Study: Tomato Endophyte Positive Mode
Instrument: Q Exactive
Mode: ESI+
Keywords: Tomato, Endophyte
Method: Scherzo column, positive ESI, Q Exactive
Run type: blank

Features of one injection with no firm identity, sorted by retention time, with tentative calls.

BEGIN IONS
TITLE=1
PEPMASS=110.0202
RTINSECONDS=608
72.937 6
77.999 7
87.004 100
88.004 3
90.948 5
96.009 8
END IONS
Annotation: Reads as magnesium adduct ion (MgC2H4N3O+).

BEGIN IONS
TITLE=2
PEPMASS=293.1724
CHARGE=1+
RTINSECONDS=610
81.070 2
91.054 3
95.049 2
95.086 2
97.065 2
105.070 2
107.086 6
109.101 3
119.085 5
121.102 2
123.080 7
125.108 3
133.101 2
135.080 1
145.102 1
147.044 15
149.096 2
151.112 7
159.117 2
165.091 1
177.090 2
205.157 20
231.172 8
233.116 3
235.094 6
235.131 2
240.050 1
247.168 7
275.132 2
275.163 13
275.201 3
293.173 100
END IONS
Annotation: Ion C15H26NaO4+, likely [M+Na]+ of C15H26O4; structure open. This scan alone may not settle the call.
Peak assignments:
81.070: C6H9+
91.054: C7H7+
95.049: C6H7O+
95.086: C7H11+
97.065: C6H9O+
105.070: C8H9+
107.086: C8H11+
109.101: C8H13+
119.085: C9H11+
121.102: C9H13+
123.080: C8H11O+
133.101: C10H13+
135.080: C9H11O+
145.102: C11H13+
149.096: C10H13O+
151.112: C10H15O+
159.117: C12H15+
165.091: C10H13O2+
177.090: C9H14NaO2+
205.157: C12H22NaO+ (C3H4O3 lost)
231.172: C14H24NaO+ (CH2O3 lost)
233.116: C12H18NaO3+ (C3H8O lost)
235.094: C11H16NaO4+ (C4H10 lost)
235.131: C12H20NaO3+ (C3H6O lost)
247.168: C14H24NaO2+ (CH2O2 lost)
275.163: C15H24NaO3+ (H2O lost)
293.173: precursor

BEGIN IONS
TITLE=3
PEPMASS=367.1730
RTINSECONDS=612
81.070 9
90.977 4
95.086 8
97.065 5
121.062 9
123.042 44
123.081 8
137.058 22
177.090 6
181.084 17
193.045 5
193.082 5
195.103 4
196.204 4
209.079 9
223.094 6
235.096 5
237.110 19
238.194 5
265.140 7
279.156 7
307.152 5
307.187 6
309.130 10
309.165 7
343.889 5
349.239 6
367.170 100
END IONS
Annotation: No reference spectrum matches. Tentative formulas, best first: C17H28NaO7+ 0.18. Precursor loses C2H4O2 to 307.152. By mass alone: 123.081 C8H11O+, 97.065 C6H9O+, 95.086 C7H11+, 81.070 C6H9+.
